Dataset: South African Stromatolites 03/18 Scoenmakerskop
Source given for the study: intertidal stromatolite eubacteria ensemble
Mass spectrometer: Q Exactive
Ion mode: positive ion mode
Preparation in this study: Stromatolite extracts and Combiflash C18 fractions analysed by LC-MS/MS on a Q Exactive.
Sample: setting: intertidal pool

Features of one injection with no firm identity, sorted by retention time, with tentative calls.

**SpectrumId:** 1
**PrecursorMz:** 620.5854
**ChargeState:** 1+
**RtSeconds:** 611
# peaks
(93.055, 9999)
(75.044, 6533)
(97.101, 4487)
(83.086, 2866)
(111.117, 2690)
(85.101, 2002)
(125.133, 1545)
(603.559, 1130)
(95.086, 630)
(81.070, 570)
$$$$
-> Precursor loses NH3 to 603.559. By mass alone: 125.133 C9H17+, 111.117 C8H15+, 97.101 C7H13+, 95.086 C7H11+, 93.055 C3H9O3+, 85.101 C6H13+, 83.086 C6H11+, 81.070 C6H9+, 75.044 C3H7O2+.

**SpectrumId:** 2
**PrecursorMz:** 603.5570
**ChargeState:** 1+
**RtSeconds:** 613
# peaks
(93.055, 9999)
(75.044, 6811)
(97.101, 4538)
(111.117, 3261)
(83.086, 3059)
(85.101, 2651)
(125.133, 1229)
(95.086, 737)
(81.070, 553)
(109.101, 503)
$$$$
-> Candidate ion formulas, none certain: C36H75O6+ (93% of fragment height). If right, neutral C36H74O6, [M+H]+. Under C36H75O6+: peaks explained: 125.133 C9H17+, 111.117 C8H15+, 109.101 C8H13+, 97.101 C7H13+, 95.086 C7H11+, 93.055 C3H9O3+, 85.101 C6H13+, 83.086 C6H11+, 81.070 C6H9+, 75.044 C3H7O2+.

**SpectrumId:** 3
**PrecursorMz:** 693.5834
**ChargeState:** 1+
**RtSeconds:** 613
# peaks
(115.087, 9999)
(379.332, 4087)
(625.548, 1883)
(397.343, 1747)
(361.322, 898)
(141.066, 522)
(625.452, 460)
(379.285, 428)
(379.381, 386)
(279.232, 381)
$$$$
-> By mass alone: 141.066 C6H9N2O2+, 115.087 C5H11N2O+.

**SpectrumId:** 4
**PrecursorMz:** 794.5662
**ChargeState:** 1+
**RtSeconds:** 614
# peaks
(337.274, 9999) "C21H37O3+"
(335.259, 8471) "C21H35O3+"
(81.070, 5337) "C6H9+"
(95.086, 5100) "C7H11+"
(597.490, 2878) "C39H65O4+"
(496.297, 2864) "C27H45O6P+•"
(109.101, 2832) "C8H13+"
(121.101, 2665) "C9H13+"
(93.070, 2506) "C7H9+"
(261.222, 2262) "C18H29O+"
$$$$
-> Best ion formula, uncertain: C45H81NO8P+. Confidence 0.86.

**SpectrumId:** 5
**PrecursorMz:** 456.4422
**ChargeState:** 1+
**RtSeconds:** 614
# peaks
(438.431, 9999) "C28H56NO2+"
(378.410, 3525) "C26H52N+"
(396.421, 2107) "C26H54NO+"
(420.421, 1471) "C28H54NO+"
(81.070, 1144) "C6H9+"
(95.086, 1126) "C7H11+"
(109.101, 640) "C8H13+"
(83.086, 613) "C6H11+"
(366.410, 472) "C25H52N+"
(97.101, 453) "C7H13+"
$$$$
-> Probably Cer 28:0;O2, C28H57NO3, as [M+H]+. Confidence 0.83.

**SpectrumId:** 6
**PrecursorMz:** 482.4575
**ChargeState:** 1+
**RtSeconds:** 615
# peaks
(464.447, 9999) "C30H58NO2+"
(404.426, 3447) "C28H54N+"
(422.436, 1650) "C28H56NO+"
(446.436, 1546) "C30H56NO+"
(95.086, 1150) "C7H11+"
(81.070, 965) "C6H9+"
(109.101, 607) "C8H13+"
(83.086, 588) "C6H11+"
(97.101, 560) "C7H13+"
(102.055, 249)
$$$$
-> Tentatively the lipid Cer 30:1;O2 (C30H59NO3, [M+H]+). Confidence 0.61.

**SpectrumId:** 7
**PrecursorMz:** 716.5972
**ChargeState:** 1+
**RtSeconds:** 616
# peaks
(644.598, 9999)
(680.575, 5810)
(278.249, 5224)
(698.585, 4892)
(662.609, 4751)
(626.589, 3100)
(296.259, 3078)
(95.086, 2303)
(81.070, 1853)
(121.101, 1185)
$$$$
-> Precursor loses H2O to 698.585, 2 H2O to 680.575. Candidate ion formulas, none certain: C48H78NO3+ (92% of fragment height). Under C48H78NO3+: fragment formulas: 698.585 C48H76NO2+, 680.575 C48H74NO+, 296.259 C18H34NO2+, 278.249 C18H32NO+, 121.101 C9H13+, 95.086 C7H11+, 81.070 C6H9+.

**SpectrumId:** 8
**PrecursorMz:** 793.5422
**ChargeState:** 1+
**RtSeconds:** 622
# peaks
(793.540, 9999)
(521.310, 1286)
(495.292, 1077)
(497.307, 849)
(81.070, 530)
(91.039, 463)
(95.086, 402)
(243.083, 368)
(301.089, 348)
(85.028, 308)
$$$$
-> By mass alone: 95.086 C7H11+, 91.039 C3H7O3+, 85.028 C4H5O2+, 81.070 C6H9+.

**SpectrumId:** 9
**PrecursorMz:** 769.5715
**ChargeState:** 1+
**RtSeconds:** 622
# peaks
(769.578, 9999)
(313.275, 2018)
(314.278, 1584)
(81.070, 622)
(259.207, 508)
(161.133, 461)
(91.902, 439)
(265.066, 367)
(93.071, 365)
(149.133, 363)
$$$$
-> By mass alone: 161.133 C12H17+, 149.133 C11H17+, 93.071 C7H9+, 81.070 C6H9+.

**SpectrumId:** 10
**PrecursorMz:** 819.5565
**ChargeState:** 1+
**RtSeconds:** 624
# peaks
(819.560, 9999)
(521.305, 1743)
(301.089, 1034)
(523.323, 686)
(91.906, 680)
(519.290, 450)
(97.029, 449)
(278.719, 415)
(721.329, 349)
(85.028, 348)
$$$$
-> By mass alone: 97.029 C5H5O2+, 85.028 C4H5O2+.

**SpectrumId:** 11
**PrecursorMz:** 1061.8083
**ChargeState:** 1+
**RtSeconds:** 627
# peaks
(105.001, 9999) "C3H5O2S+"
(531.407, 1550)
(85.101, 1388) "C6H13+"
(345.210, 1369) "C18H33O4S+"
(111.117, 961) "C8H15+"
(97.101, 935) "C7H13+"
(123.011, 804) "C3H7O3S+"
(273.188, 644) "C15H29O2S+"
(291.198, 514) "C15H31O3S+"
(77.006, 499) "C2H5OS+"
$$$$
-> Best ion formula, uncertain: C60H117O10S2+. Confidence 0.58.
Candidates for C30H58O5S [2M+H]+, with the chance of each: Didodecyl 3,3'-sulphinylbispropionate, CCCCCCCCCCCCOC(=O)CC[S+]([O-])CCC(=O)OCCCCCCCCCCCC (30%); none of these (70%)

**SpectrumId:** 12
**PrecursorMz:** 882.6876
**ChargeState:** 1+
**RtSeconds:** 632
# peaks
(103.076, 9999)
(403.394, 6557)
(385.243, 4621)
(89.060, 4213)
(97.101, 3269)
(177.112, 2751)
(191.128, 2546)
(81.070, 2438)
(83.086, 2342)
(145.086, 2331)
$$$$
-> By mass alone: 145.086 C7H13O3+, 103.076 C5H11O2+, 97.101 C7H13+, 89.060 C4H9O2+, 83.086 C6H11+, 81.070 C6H9+. Often a marker: 89.060 (polyethylene glycol unit); isomers are possible.

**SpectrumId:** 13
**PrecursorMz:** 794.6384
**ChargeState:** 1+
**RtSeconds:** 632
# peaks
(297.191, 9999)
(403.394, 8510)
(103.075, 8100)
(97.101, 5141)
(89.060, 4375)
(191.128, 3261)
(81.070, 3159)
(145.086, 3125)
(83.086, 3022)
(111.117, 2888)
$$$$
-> By mass alone: 145.086 C7H13O3+, 111.117 C8H15+, 103.075 C5H11O2+, 97.101 C7H13+, 89.060 C4H9O2+, 83.086 C6H11+, 81.070 C6H9+. Often a marker: 89.060 (polyethylene glycol unit); isomers are possible.

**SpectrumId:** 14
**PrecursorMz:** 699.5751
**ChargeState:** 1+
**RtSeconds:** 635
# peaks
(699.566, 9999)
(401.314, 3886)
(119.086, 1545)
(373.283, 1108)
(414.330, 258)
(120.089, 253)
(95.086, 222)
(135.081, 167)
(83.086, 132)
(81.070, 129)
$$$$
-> By mass alone: 119.086 C9H11+, 95.086 C7H11+.

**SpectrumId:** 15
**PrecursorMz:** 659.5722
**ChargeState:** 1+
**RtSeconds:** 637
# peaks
(115.087, 9999) "C5H11N2O+"
(379.332, 3620) "C23H43N2O2+"
(397.343, 1349) "C23H45N2O3+"
(361.322, 850) "C23H41N2O+"
(141.066, 404) "C6H9N2O2+"
(333.326, 307)
(265.253, 284)
(83.086, 208)
(659.577, 203) "precursor"
(97.076, 201)
$$$$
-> Best ion formula, uncertain: C41H75N2O4+. Confidence 0.63.
